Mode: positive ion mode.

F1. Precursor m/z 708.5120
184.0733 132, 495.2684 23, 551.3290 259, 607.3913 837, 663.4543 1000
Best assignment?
Formula candidates: C44H71NO4P+ 0.16. Neutral losses: C2H7N to 663.4543. Retention time: 1309 s.

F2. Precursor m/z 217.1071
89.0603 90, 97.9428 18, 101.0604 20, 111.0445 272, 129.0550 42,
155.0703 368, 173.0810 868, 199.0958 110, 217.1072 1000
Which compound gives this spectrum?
Tentatively Lactone G (AA-DEG), O=C1CCCCC(=O)OCCOCCO1 (C10H16O5, [M+H]+). A better scan would help confirm this. Retention time: 1331 s.
Possible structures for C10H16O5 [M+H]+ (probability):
Lactone G (AA-DEG), O=C1CCCCC(=O)OCCOCCO1 (0.58)
something else (0.42)
Peak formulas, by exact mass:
89.0603: C4H9O2+
111.0445: C6H7O2+
129.0550: C6H9O3+
155.0703: C8H11O3+
173.0810: C8H13O4+
199.0958: C10H15O4+
217.1072: precursor

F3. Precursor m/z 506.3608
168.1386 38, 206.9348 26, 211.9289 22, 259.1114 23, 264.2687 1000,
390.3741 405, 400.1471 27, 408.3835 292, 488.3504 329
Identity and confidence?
Probably CerP 26:1;O2, C26H52NO6P, as [M+H]+. Retention time: 1342 s.
Peak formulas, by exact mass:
264.2687: C18H34N+
408.3835: C26H50NO2+
488.3504: C26H51NO5P+

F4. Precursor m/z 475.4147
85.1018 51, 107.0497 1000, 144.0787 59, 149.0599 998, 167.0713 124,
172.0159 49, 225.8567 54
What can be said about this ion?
[M+H]+ of C31H54O3; probably octadecyl 3-(3-tert-butyl-4-hydroxyphenyl)propanoate, CCCCCCCCCCCCCCCCCCOC(=O)CCc1ccc(O)c(C(C)(C)C)c1 or a near isomer. Retention time: 1309 s.
Possible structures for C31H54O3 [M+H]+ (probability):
octadecyl 3-(3-tert-butyl-4-hydroxyphenyl)propanoate, CCCCCCCCCCCCCCCCCCOC(=O)CCc1ccc(O)c(C(C)(C)C)c1 (0.70)
tetradecyl 3-(3,5-ditert-butyl-4-hydroxyphenyl)propanoate, CCCCCCCCCCCCCCOC(=O)CCc1cc(C(C)(C)C)c(O)c(C(C)(C)C)c1 (0.04)
something else (0.26)
Peak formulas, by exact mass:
85.1018: C6H13+
107.0497: C7H7O+
149.0599: C9H9O2+
167.0713: C9H11O3+

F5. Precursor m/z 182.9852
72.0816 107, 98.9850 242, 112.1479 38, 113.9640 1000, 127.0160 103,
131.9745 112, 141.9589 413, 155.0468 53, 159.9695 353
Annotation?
Reads as iron adduct ion (FeC5H7N2O2+). Retention time: 1306 s.

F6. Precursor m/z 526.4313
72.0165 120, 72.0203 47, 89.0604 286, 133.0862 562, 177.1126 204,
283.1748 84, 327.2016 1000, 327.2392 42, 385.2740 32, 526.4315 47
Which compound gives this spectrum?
Likely formula C27H56O8 ([M+NH4]+, ion C27H60NO8+). Retention time: 1316 s.
Peak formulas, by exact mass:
283.1748: C12H27O7+
327.2016: C14H31O8+
526.4315: precursor

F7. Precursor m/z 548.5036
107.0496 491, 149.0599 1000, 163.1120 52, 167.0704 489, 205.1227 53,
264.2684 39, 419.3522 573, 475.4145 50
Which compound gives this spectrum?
[M+NH4]+ of C35H62O3; probably Irganox 1076, CCCCCCCCCCCCCCCCCCOC(=O)CCc1cc(C(C)(C)C)c(O)c(C(C)(C)C)c1 or a near isomer. Retention time: 1329 s.
Possible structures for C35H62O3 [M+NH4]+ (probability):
Irganox 1076, CCCCCCCCCCCCCCCCCCOC(=O)CCc1cc(C(C)(C)C)c(O)c(C(C)(C)C)c1 (0.73)
octadecyl 3-(2,3-ditert-butyl-4-hydroxyphenyl)propanoate, CCCCCCCCCCCCCCCCCCOC(=O)CCc1ccc(O)c(C(C)(C)C)c1C(C)(C)C (0.05)
something else (0.22)
Peak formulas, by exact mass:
107.0496: C7H7O+
149.0599: C9H9O2+
163.1120: C11H15O+
167.0704: C9H11O3+
205.1227: C13H17O2+
419.3522: C27H47O3+
475.4145: C31H55O3+

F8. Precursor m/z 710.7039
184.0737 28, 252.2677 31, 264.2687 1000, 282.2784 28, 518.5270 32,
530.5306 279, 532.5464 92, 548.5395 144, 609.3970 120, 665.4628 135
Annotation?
Formula candidates: C45H92NO4+ 0.33. Retention time: 1321 s.

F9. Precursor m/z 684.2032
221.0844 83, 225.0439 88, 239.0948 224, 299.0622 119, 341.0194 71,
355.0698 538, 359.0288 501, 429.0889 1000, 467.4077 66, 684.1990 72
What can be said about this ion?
Reads as siloxane background ion. Retention time: 1324 s.

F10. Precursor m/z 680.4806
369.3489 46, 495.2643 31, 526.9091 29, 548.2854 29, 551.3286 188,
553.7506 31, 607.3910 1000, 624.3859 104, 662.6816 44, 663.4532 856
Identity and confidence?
Tentatively Tris(2,4-di-tert-butylphenyl)phosphate, CC(C)(C)c1ccc(OP(=O)(Oc2ccc(C(C)(C)C)cc2C(C)(C)C)Oc2ccc(C(C)(C)C)cc2C(C)(C)C)c(C(C)(C)C)c1 (C42H63O4P, [M+NH4]+). A better scan would help confirm this. Retention time: 1323 s.
Possible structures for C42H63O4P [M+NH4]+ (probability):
Tris(2,4-di-tert-butylphenyl)phosphate, CC(C)(C)c1ccc(OP(=O)(Oc2ccc(C(C)(C)C)cc2C(C)(C)C)Oc2ccc(C(C)(C)C)cc2C(C)(C)C)c(C(C)(C)C)c1 (0.69)
something else (0.31)
Peak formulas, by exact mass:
551.3286: C34H48O4P+
607.3910: C38H56O4P+
663.4532: C42H64O4P+

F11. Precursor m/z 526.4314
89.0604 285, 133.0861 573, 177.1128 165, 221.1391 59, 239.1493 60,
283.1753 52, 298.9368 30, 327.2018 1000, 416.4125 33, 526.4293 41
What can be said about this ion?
Likely formula C27H56O8 ([M+NH4]+, ion C27H60NO8+). Retention time: 1304 s.
Peak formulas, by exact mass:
239.1493: C10H23O6+
283.1753: C12H27O7+
327.2018: C14H31O8+
526.4293: precursor

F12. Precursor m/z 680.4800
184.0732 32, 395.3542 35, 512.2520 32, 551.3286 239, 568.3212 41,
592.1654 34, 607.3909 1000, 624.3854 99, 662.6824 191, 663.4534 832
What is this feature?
Tentatively Tris(2,4-di-tert-butylphenyl)phosphate, CC(C)(C)c1ccc(OP(=O)(Oc2ccc(C(C)(C)C)cc2C(C)(C)C)Oc2ccc(C(C)(C)C)cc2C(C)(C)C)c(C(C)(C)C)c1 (C42H63O4P, [M+NH4]+). A better scan would help confirm this. Retention time: 1307 s.
Possible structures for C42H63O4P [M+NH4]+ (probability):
Tris(2,4-di-tert-butylphenyl)phosphate, CC(C)(C)c1ccc(OP(=O)(Oc2ccc(C(C)(C)C)cc2C(C)(C)C)Oc2ccc(C(C)(C)C)cc2C(C)(C)C)c(C(C)(C)C)c1 (0.68)
something else (0.32)
Peak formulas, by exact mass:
551.3286: C34H48O4P+
607.3909: C38H56O4P+
663.4534: C42H64O4P+

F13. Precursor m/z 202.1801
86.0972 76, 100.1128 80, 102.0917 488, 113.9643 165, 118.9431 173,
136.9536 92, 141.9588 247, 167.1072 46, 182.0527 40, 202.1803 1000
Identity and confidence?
The ion is C11H24NO2+. Retention time: 1339 s.

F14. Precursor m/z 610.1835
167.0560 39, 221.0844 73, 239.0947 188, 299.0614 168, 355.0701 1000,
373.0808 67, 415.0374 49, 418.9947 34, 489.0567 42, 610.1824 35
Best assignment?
Reads as siloxane background ion. Retention time: 1327 s.

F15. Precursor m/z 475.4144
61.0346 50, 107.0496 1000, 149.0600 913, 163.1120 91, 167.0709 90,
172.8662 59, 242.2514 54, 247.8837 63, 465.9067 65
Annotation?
[M+H]+ of C31H54O3; probably octadecyl 3-(3-tert-butyl-4-hydroxyphenyl)propanoate, CCCCCCCCCCCCCCCCCCOC(=O)CCc1ccc(O)c(C(C)(C)C)c1 or a near isomer. Likely class: Fatty Acyls. Retention time: 1321 s.
Possible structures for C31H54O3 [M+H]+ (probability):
octadecyl 3-(3-tert-butyl-4-hydroxyphenyl)propanoate, CCCCCCCCCCCCCCCCCCOC(=O)CCc1ccc(O)c(C(C)(C)C)c1 (0.70)
tetradecyl 3-(3,5-ditert-butyl-4-hydroxyphenyl)propanoate, CCCCCCCCCCCCCCOC(=O)CCc1cc(C(C)(C)C)c(O)c(C(C)(C)C)c1 (0.04)
something else (0.26)
Peak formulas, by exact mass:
107.0496: C7H7O+
149.0600: C9H9O2+
163.1120: C11H15O+
167.0709: C9H11O3+

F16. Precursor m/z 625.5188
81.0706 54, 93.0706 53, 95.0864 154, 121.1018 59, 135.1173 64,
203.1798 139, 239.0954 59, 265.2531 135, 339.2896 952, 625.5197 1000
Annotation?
Likely formula C41H70O5 ([M+H-H2O]+, ion C41H69O4+). A better scan would help confirm this. Retention time: 1327 s.
Peak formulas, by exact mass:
81.0706: C6H9+
93.0706: C7H9+
95.0864: C7H11+
121.1018: C9H13+
135.1173: C10H15+
203.1798: C15H23+
265.2531: C18H33O+
339.2896: C21H39O3+
625.5197: precursor

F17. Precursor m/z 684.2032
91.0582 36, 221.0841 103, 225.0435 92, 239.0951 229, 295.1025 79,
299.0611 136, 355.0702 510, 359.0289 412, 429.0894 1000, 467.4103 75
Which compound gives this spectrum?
Reads as siloxane background ion. Retention time: 1335 s.

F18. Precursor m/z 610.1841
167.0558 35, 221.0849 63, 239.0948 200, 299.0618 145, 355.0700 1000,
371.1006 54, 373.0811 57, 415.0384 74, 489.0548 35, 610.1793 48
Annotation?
Reads as siloxane background ion. Retention time: 1304 s.

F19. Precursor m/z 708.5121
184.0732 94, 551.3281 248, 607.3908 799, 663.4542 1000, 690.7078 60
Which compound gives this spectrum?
Formula candidates: C44H71NO4P+ 0.14. Neutral losses: C2H7N to 663.4542. Retention time: 1333 s.

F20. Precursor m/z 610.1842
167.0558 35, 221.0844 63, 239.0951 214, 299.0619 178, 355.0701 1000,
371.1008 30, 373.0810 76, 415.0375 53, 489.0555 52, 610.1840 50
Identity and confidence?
Reads as siloxane background ion. Retention time: 1315 s.

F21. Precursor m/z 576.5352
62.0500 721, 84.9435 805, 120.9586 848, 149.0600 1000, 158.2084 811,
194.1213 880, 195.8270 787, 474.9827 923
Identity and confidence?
Tentative composition C37H70NO3+. A better scan would help confirm this. Retention time: 1323 s.

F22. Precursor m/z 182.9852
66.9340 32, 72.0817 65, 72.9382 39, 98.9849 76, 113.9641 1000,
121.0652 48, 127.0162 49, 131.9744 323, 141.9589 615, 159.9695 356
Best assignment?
Reads as inorganic or metal-containing ion. Retention time: 1329 s.

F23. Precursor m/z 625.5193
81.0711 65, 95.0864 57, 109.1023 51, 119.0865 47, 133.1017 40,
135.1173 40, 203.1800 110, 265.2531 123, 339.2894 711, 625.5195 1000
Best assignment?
Likely formula C41H70O5 ([M+H-H2O]+, ion C41H69O4+). Retention time: 1339 s.
Peak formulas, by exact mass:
95.0864: C7H11+
119.0865: C9H11+
133.1017: C10H13+
135.1173: C10H15+
203.1800: C15H23+
265.2531: C18H33O+
339.2894: C21H39O3+
625.5195: precursor

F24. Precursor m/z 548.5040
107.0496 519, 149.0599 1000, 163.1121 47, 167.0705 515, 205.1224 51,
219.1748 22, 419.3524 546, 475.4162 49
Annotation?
[M+NH4]+ of C35H62O3; probably Irganox 1076, CCCCCCCCCCCCCCCCCCOC(=O)CCc1cc(C(C)(C)C)c(O)c(C(C)(C)C)c1 or a near isomer. Likely class: Fatty Acyls. Retention time: 1339 s.
Possible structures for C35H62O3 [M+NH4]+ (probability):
Irganox 1076, CCCCCCCCCCCCCCCCCCOC(=O)CCc1cc(C(C)(C)C)c(O)c(C(C)(C)C)c1 (0.73)
octadecyl 3-(2,3-ditert-butyl-4-hydroxyphenyl)propanoate, CCCCCCCCCCCCCCCCCCOC(=O)CCc1ccc(O)c(C(C)(C)C)c1C(C)(C)C (0.05)
something else (0.22)
Peak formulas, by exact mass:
107.0496: C7H7O+
149.0599: C9H9O2+
163.1121: C11H15O+
167.0705: C9H11O3+
205.1224: C13H17O2+
419.3524: C27H47O3+
475.4162: C31H55O3+

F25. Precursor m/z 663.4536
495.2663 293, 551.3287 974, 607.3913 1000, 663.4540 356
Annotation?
[M+H]+ of C42H63O4P, probably Tris(2,4-di-tert-butylphenyl)phosphate, CC(C)(C)c1ccc(OP(=O)(Oc2ccc(C(C)(C)C)cc2C(C)(C)C)Oc2ccc(C(C)(C)C)cc2C(C)(C)C)c(C(C)(C)C)c1. Retention time: 1305 s.
Possible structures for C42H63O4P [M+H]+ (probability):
Tris(2,4-di-tert-butylphenyl)phosphate, CC(C)(C)c1ccc(OP(=O)(Oc2ccc(C(C)(C)C)cc2C(C)(C)C)Oc2ccc(C(C)(C)C)cc2C(C)(C)C)c(C(C)(C)C)c1 (0.78)
something else (0.22)
Peak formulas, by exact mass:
495.2663: C30H40O4P+
551.3287: C34H48O4P+
607.3913: C38H56O4P+
663.4540: precursor

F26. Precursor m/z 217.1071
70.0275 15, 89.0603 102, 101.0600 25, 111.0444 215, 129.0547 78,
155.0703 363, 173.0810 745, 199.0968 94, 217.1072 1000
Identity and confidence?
The ion is C10H17O5+. A better scan would help confirm this. Retention time: 1321 s.
Peak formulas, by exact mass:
89.0603: C4H9O2+
111.0444: C6H7O2+
129.0547: C6H9O3+
155.0703: C8H11O3+
173.0810: C8H13O4+
199.0968: C10H15O4+
217.1072: precursor

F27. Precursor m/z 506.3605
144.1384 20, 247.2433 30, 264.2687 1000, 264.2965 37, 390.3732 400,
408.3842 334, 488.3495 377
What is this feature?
Probably CerP 26:1;O2, C26H52NO6P, as [M+H]+. Retention time: 1332 s.
Peak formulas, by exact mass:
264.2687: C18H34N+
408.3842: C26H50NO2+
488.3495: C26H51NO5P+

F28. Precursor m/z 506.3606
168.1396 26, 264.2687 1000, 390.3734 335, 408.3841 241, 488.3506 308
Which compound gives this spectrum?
Probably CerP 26:1;O2, C26H52NO6P, as [M+H]+. Retention time: 1311 s.
Peak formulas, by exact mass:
264.2687: C18H34N+
408.3841: C26H50NO2+
488.3506: C26H51NO5P+

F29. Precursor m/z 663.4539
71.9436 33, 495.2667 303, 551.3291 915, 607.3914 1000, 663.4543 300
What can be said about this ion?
[M+H]+ of C42H63O4P, probably Tris(2,4-di-tert-butylphenyl)phosphate, CC(C)(C)c1ccc(OP(=O)(Oc2ccc(C(C)(C)C)cc2C(C)(C)C)Oc2ccc(C(C)(C)C)cc2C(C)(C)C)c(C(C)(C)C)c1. Likely class: Organic phosphoric acids and derivatives. Retention time: 1337 s.
Possible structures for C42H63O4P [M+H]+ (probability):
Tris(2,4-di-tert-butylphenyl)phosphate, CC(C)(C)c1ccc(OP(=O)(Oc2ccc(C(C)(C)C)cc2C(C)(C)C)Oc2ccc(C(C)(C)C)cc2C(C)(C)C)c(C(C)(C)C)c1 (0.78)
something else (0.22)
Peak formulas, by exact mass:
495.2667: C30H40O4P+
551.3291: C34H48O4P+
607.3914: C38H56O4P+
663.4543: precursor

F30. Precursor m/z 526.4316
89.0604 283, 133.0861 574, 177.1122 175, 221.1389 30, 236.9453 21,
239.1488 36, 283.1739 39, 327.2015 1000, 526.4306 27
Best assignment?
Likely formula C27H56O8 ([M+NH4]+, ion C27H60NO8+). Retention time: 1342 s.
Peak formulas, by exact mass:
327.2015: C14H31O8+
526.4306: precursor

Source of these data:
Organism or sample type: Mus musculus
Instrument: Q Exactive
This injection: material: whole brain; genotype: wild type; extract: chloroform lipid extract, 3x diluted
Data set: MetaboLights MTBLS378 - GNPS FDR-controlled metabolite annotation for high-resolution imaging mass spectrometry imaging MS (LC-MS assay)
Keywords: GNPS Metabolomics MetaboLights
